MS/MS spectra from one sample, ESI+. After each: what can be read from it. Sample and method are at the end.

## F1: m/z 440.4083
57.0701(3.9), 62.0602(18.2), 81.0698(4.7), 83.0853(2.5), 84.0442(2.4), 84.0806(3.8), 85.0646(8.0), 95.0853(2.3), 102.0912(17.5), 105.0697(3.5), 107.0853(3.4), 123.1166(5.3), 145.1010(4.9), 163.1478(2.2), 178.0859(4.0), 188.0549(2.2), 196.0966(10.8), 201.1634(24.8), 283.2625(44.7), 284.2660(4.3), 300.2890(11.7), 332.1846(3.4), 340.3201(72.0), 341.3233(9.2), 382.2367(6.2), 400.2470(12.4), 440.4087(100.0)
Best ion formula, uncertain: C27H54NO3+. Confidence 0.56. Retention time: 440 s.
Assigned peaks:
  57.0701 C4H9+
  62.0602 C2H8NO+
  81.0698 C6H9+
  84.0806 C5H10N+
  85.0646 C5H9O+
  102.0912 C5H12NO+
  105.0697 C8H9+
  107.0853 C8H11+
  123.1166 C9H15+
  145.1010 C11H13+
  201.1634 C15H21+
  283.2625 C18H35O2+
  300.2890 C18H38NO2+
  340.3201 C21H42NO2+
  440.4087 C27H54NO3+ (precursor)
Candidates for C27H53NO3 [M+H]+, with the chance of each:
  CCCCCCCCCCCCCCCC(=O)OCCN1C(C)(C)CC(O)CC1(C)C (in silico), p=0.14
  other, p=0.86

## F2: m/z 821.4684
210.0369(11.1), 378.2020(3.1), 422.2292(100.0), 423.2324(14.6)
C48H66N2NaO8+; most likely C24H33NO4 as [2M+Na]+. No structure assigned. Another ion of the same compound would help confirm this. Confidence 0.71. Retention time: 439 s.
Assigned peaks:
  210.0369 C7H9NNaO5+
  422.2292 C24H33NNaO4+

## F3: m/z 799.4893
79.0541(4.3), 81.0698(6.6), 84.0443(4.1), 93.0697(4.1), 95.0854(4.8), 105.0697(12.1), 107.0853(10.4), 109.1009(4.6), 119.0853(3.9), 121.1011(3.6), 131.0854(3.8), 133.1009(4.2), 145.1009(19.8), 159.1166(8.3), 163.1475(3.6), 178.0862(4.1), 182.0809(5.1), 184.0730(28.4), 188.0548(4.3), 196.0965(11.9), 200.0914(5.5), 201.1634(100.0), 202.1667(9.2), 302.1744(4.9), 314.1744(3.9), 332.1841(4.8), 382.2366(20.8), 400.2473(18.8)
Best ion formula, uncertain: C48H67N2O8+. Confidence 0.63. Retention time: 439 s.
Assigned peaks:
  79.0541 C6H7+
  81.0698 C6H9+
  84.0443 C4H6NO+
  93.0697 C7H9+
  95.0854 C7H11+
  105.0697 C8H9+
  107.0853 C8H11+
  109.1009 C8H13+
  133.1009 C10H13+
  145.1009 C11H13+
  159.1166 C12H15+
  178.0862 C10H12NO2+
  182.0809 C9H12NO3+
  184.0730 C9H12O4+•
  188.0548 C7H10NO5+
  196.0965 C10H14NO3+
  200.0914 C9H14NO4+
  201.1634 C15H21+
  302.1744 C18H24NO3+
  332.1841 C19H26NO4+
  382.2366 C24H32NO3+
  400.2473 C24H34NO4+
Candidates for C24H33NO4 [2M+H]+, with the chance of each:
  CC=CC=CC1C=CC2CC(C)CCC2C1(C)C(=O)c1c(O)[nH]c(C(C)O)c1O, p=0.30
  CC=CC=CC1C=CC2CC(C)CCC2C1(C)C(O)=C1C(=O)C(CO)N(C)C1=O, p=0.18
  other, p=0.52

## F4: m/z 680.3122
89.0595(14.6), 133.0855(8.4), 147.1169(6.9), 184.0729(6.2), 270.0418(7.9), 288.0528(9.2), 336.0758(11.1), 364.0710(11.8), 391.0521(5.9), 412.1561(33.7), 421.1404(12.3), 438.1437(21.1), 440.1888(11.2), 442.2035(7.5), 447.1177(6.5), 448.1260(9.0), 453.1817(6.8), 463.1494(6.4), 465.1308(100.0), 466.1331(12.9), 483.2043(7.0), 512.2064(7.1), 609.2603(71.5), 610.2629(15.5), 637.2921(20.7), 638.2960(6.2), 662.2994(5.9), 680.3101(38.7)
Low-mass fragments fit 147.1169 C11H15+, 133.0855 C6H13O3+, 89.0595 C4H9O2+. No confident formula. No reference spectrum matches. Retention time: 431 s.

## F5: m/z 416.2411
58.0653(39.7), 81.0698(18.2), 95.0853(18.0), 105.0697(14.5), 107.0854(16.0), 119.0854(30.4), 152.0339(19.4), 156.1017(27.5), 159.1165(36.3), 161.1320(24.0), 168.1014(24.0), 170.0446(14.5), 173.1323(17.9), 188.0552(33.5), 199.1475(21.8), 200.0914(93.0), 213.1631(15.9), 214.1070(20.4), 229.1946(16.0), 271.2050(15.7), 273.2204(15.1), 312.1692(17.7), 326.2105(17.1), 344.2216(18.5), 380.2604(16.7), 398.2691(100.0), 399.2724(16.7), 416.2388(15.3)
C24H34NO5+; most likely C24H33NO5 as [M+H]+. No structure assigned. Confidence 0.92. Retention time: 432 s.
Assigned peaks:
  58.0653 C3H8N+
  81.0698 C6H9+
  95.0853 C7H11+
  105.0697 C8H9+
  107.0854 C8H11+
  119.0854 C9H11+
  152.0339 C7H6NO3+
  156.1017 C8H14NO2+
  159.1165 C12H15+
  161.1320 C12H17+
  168.1014 C9H14NO2+
  170.0446 C7H8NO4+
  173.1323 C13H17+
  188.0552 C7H10NO5+
  199.1475 C15H19+
  200.0914 C9H14NO4+
  213.1631 C16H21+
  214.1070 C10H16NO4+
  229.1946 C17H25+
  271.2050 C19H27O+
  273.2204 C19H29O+
  326.2105 C21H28NO2+ (C3H6O3 lost)
  344.2216 C21H30NO3+ (C3H4O2 lost)
  416.2388 C24H34NO5+ (precursor)

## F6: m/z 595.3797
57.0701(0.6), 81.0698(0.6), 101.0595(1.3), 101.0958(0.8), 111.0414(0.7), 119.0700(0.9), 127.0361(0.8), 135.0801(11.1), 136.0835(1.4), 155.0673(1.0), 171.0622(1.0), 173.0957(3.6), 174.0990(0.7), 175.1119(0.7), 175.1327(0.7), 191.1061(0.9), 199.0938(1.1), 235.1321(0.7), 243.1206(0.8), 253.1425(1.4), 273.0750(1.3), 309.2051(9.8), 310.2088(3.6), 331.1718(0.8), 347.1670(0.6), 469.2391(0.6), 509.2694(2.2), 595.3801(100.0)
Best ion formula, uncertain: C31H56NaO9+. Confidence 0.61. Retention time: 425 s.
Assigned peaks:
  57.0701 C4H9+
  81.0698 C6H9+
  101.0595 C5H9O2+
  101.0958 C6H13O+
  111.0414 C4H8NaO2+
  119.0700 C5H11O3+
  127.0361 C4H8NaO3+
  135.0801 C9H11O+
  155.0673 C6H12NaO3+
  171.0622 C6H12NaO4+
  173.0957 C12H13O+
  175.1119 C12H15O+
  175.1327 C9H19O3+
  191.1061 C12H15O2+
  199.0938 C8H16NaO4+
  235.1321 C14H19O3+
  243.1206 C10H20NaO5+
  253.1425 C14H21O4+
  309.2051 C18H29O4+
  331.1718 C14H28NaO7+
  347.1670 C14H28NaO8+
  469.2391 C22H38NaO9+
  509.2694 C25H42NaO9+ (C6H14 lost)
  595.3801 C31H56NaO9+ (precursor)

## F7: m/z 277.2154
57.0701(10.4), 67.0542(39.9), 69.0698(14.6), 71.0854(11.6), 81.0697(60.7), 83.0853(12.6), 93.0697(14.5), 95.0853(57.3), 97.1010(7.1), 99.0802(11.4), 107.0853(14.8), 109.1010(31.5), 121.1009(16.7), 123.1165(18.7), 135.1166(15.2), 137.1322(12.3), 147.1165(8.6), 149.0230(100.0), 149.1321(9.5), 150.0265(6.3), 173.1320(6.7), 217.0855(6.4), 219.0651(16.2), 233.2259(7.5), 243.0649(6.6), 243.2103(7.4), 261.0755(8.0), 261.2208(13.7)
The ion is C18H29O2+. Confidence 1.00. Retention time: 428 s.
Assigned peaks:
  57.0701 C4H9+
  67.0542 C5H7+
  69.0698 C5H9+
  71.0854 C5H11+
  81.0697 C6H9+
  83.0853 C6H11+
  93.0697 C7H9+
  95.0853 C7H11+
  97.1010 C7H13+
  99.0802 C6H11O+
  107.0853 C8H11+
  109.1010 C8H13+
  121.1009 C9H13+
  123.1165 C9H15+
  135.1166 C10H15+
  137.1322 C10H17+
  147.1165 C11H15+
  149.1321 C11H17+
  173.1320 C13H17+
  233.2259 C17H29+ (CO2 lost)

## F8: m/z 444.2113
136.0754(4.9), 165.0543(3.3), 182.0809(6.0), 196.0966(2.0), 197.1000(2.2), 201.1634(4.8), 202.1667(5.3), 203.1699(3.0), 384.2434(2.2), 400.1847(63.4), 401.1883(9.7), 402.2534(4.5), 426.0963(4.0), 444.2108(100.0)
Low-mass fragments fit 136.0754 C8H10NO+. Formula candidates: C23H30N3O6+ 0.15. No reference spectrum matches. Retention time: 437 s.

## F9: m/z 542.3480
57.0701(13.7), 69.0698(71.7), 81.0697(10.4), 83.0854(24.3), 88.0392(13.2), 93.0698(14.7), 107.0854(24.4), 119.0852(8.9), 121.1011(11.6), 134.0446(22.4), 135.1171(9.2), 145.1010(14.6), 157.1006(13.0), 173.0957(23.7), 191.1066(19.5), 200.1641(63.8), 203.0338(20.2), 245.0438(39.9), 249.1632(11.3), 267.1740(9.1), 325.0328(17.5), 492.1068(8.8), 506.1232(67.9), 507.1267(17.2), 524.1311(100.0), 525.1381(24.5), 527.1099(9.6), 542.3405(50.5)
Low-mass fragments fit 157.1006 C12H13+, 145.1010 C11H13+, 121.1011 C9H13+, 119.0852 C9H11+, 107.0854 C8H11+, 93.0698 C7H9+, 88.0392 C3H6NO2+, 83.0854 C6H11+, 81.0697 C6H9+, 69.0698 C5H9+, 57.0701 C4H9+. No confident formula. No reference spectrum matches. Retention time: 435 s.

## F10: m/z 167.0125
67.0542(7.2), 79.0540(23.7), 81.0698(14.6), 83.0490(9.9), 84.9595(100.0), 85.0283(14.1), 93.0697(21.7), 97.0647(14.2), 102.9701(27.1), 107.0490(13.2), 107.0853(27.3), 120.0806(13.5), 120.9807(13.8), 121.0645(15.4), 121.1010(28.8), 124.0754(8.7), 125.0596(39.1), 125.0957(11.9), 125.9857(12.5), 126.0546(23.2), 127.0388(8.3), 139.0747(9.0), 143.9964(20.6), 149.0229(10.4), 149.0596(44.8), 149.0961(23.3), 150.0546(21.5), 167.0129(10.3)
Reads as calcium adduct ion (CaC5H7N2O2+). This scan alone may not settle the call. Confidence 0.87. Retention time: 434 s.

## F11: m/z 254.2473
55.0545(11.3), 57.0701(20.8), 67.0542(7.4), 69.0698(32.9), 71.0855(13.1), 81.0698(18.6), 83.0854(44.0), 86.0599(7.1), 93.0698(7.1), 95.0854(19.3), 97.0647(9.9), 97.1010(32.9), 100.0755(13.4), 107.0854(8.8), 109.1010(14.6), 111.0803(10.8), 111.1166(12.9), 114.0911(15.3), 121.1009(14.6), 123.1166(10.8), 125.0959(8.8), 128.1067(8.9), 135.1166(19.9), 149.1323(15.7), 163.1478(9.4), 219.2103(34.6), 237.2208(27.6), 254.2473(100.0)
C16H32NO+; most likely C16H31NO as [M+H]+. No structure assigned. Likely class: Fatty Acyls. Confidence 0.75. Retention time: 433 s.
Assigned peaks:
  55.0545 C4H7+
  57.0701 C4H9+
  67.0542 C5H7+
  69.0698 C5H9+
  71.0855 C5H11+
  81.0698 C6H9+
  83.0854 C6H11+
  86.0599 C4H8NO+
  93.0698 C7H9+
  95.0854 C7H11+
  97.0647 C6H9O+
  97.1010 C7H13+
  100.0755 C5H10NO+
  107.0854 C8H11+
  109.1010 C8H13+
  111.0803 C7H11O+
  111.1166 C8H15+
  114.0911 C6H12NO+
  121.1009 C9H13+
  123.1166 C9H15+
  125.0959 C8H13O+
  128.1067 C7H14NO+
  135.1166 C10H15+
  219.2103 C16H27+ (H2O + NH3 lost)
  237.2208 C16H29O+ (NH3 lost)
  254.2473 C16H32NO+ (precursor)

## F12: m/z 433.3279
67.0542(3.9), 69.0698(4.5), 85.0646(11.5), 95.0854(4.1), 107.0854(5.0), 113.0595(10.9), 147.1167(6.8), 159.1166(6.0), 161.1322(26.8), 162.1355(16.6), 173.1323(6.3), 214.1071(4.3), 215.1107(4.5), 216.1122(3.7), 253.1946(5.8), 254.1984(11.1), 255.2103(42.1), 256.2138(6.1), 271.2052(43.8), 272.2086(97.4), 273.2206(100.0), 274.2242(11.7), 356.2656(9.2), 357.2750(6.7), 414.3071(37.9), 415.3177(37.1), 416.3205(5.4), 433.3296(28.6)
[M+H]+ of C27H44O4; a weak lead is Barbourgenin, CC1C2C(CC3C4CCC5CC(O)CCC5(C)C4CCC32C)OC12CCC(CO)CO2 or something close to it. Confidence 0.51. Retention time: 432 s.
Assigned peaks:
  69.0698 C5H9+
  85.0646 C5H9O+
  95.0854 C7H11+
  107.0854 C8H11+
  113.0595 C6H9O2+
  147.1167 C11H15+
  159.1166 C12H15+
  161.1322 C12H17+
  173.1323 C13H17+
  255.2103 C19H27+
  271.2052 C19H27O+
  273.2206 C19H29O+
  433.3296 C27H45O4+ (precursor)

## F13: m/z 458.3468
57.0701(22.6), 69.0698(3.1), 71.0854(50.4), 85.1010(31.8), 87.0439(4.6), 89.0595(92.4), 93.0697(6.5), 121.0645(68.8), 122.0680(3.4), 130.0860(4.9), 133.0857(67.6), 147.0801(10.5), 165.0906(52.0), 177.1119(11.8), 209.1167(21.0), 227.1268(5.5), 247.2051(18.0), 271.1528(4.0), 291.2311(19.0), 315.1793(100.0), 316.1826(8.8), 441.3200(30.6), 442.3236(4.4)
[M+NH4]+ of C25H44O6; a weak lead is CCCCCCCCCc1ccc(OCCOCCOCCOCCOCCO)cc1 or something close to it. Likely class: Benzene and substituted derivatives. Confidence 0.51. Retention time: 427 s.
Assigned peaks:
  57.0701 C4H9+
  71.0854 C5H11+
  85.1010 C6H13+
  87.0439 C4H7O2+
  93.0697 C7H9+
  121.0645 C8H9O+
  147.0801 C10H11O+
  165.0906 C10H13O2+
  209.1167 C12H17O3+
  227.1268 C12H19O4+
  247.2051 C17H27O+
  271.1528 C14H23O5+
  315.1793 C16H27O6+
  441.3200 C25H45O6+ (NH3 lost)
Candidates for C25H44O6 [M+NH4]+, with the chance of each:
  CCCCCCC(C)(C)c1ccc(OCCOCCOCCOCCOCCO)cc1, p=0.28
  CCCCCCCCCc1ccc(OCCOCCOCCOCCOCCO)cc1, p=0.14
  other, p=0.58

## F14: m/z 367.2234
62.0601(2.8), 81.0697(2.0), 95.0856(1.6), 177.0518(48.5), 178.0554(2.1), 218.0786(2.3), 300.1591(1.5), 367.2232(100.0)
Best ion formula, uncertain: C22H32NaO3+. Confidence 0.81. Retention time: 429 s.
Assigned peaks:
  81.0697 C6H9+
  177.0518 C8H10NaO3+
  367.2232 C22H32NaO3+ (precursor)
Candidates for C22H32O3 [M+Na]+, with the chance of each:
  Tricycloalternarene 4a, COC1CCC(=O)C2=C1OC1(C)CC=C(C(C)CCC=C(C)C)C1C2, p=0.19
  Tricycloalternarene 4b, COC1CCC2=C(CC3C(C(C)CCC=C(C)C)=CCC3(C)O2)C1=O, p=0.16
  other, p=0.65

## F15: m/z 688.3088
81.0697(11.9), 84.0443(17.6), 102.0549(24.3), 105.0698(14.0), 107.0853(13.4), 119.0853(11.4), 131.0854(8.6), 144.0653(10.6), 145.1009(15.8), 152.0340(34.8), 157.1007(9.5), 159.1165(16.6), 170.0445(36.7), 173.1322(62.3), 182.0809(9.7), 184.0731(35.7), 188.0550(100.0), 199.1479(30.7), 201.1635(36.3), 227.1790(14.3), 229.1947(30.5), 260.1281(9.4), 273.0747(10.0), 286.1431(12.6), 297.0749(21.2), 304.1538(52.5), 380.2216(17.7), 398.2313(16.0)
Low-mass fragments fit 173.1322 C13H17+, 170.0445 C7H8NO4+, 159.1165 C12H15+, 157.1007 C12H13+, 145.1009 C11H13+, 144.0653 C6H10NO3+, 131.0854 C10H11+, 119.0853 C9H11+, 107.0853 C8H11+, 105.0698 C8H9+, 102.0549 C4H8NO2+, 84.0443 C4H6NO+, 81.0697 C6H9+. Possible markers: 84.0443 (glutamate or glutamine fragment). Formula candidates: C32H51NO13P+ 0.18; C39H46NO10+ 0.09. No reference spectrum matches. Retention time: 435 s.

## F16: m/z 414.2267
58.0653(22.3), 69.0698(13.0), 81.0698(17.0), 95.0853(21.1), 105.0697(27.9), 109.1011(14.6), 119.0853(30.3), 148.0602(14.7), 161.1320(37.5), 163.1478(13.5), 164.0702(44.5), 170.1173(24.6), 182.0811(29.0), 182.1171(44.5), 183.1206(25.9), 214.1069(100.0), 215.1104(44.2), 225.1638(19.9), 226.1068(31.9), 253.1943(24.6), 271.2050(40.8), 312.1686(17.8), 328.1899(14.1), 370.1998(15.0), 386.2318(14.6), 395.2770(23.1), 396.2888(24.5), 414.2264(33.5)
The ion is C24H32NO5+. This scan alone may not settle the call. Confidence 0.96. Retention time: 439 s.
Assigned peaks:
  58.0653 C3H8N+
  69.0698 C5H9+
  81.0698 C6H9+
  95.0853 C7H11+
  105.0697 C8H9+
  109.1011 C8H13+
  119.0853 C9H11+
  148.0602 C5H10NO4+
  161.1320 C12H17+
  163.1478 C12H19+
  164.0702 C9H10NO2+
  170.1173 C9H16NO2+
  182.0811 C9H12NO3+
  182.1171 C10H16NO2+
  214.1069 C10H16NO4+
  225.1638 C17H21+
  226.1068 C11H16NO4+
  253.1943 C19H25+
  271.2050 C19H27O+
  328.1899 C20H26NO3+ (C4H6O2 lost)
  370.1998 C22H28NO4+ (C2H4O lost)
  386.2318 C23H32NO4+ (CO lost)
  414.2264 C24H32NO5+ (precursor)

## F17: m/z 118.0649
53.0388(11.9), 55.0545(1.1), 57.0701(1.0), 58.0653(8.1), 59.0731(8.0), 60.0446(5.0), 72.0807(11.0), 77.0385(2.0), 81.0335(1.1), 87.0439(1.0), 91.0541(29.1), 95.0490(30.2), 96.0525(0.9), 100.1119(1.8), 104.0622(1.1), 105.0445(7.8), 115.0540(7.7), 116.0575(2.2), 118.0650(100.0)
The ion is C8H8N+. This scan alone may not settle the call. Retention time: 439 s.

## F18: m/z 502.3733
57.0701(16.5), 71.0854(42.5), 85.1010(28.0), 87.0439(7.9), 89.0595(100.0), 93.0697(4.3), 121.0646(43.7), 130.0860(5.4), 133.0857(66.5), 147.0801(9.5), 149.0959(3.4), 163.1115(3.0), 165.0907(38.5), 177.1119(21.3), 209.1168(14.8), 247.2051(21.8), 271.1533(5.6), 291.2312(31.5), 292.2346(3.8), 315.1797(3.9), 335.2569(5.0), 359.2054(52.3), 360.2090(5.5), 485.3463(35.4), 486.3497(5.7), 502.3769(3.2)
[M+NH4]+ of C27H48O7; a weak lead is CCCCCCCCCc1ccc(OCCOCCOCCOCCOCCOCCO)cc1 or something close to it. Likely class: Benzene and substituted derivatives. Confidence 0.51. Retention time: 426 s.
Assigned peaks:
  57.0701 C4H9+
  71.0854 C5H11+
  85.1010 C6H13+
  87.0439 C4H7O2+
  93.0697 C7H9+
  121.0646 C8H9O+
  147.0801 C10H11O+
  165.0907 C10H13O2+
  209.1168 C12H17O3+
  247.2051 C17H27O+
  271.1533 C14H23O5+
  359.2054 C18H31O7+
  485.3463 C27H49O7+ (NH3 lost)
  502.3769 C27H52NO7+ (precursor)
Candidates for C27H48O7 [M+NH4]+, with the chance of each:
  CCCCCCC(C)(C)c1ccc(OCCOCCOCCOCCOCCOCCO)cc1, p=0.21
  CCCCCCCCCc1ccc(OCCOCCOCCOCCOCCOCCO)cc1, p=0.14
  other, p=0.65

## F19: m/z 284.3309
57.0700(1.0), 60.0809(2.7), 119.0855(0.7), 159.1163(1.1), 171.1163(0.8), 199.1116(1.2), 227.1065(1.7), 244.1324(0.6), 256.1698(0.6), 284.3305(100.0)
[M]+ of C19H42N; probably cetrimonium, CCCCCCCCCCCCCCCC[N+](C)(C)C or a near isomer. Retention time: 439 s.

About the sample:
Organism or sample type: Alternaria
Mass spectrometer: Q Exactive
Preparation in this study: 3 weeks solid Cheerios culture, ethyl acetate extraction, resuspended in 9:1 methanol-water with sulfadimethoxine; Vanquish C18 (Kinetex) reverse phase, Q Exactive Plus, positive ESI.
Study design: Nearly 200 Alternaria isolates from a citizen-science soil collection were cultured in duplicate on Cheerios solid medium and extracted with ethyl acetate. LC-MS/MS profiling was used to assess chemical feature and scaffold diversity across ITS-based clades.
Material: fungal culture extract
Extract: ethyl acetate
Time: 3 weeks
Method: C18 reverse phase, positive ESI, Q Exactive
Data set: Chemical and Genetic Fungal Diversity
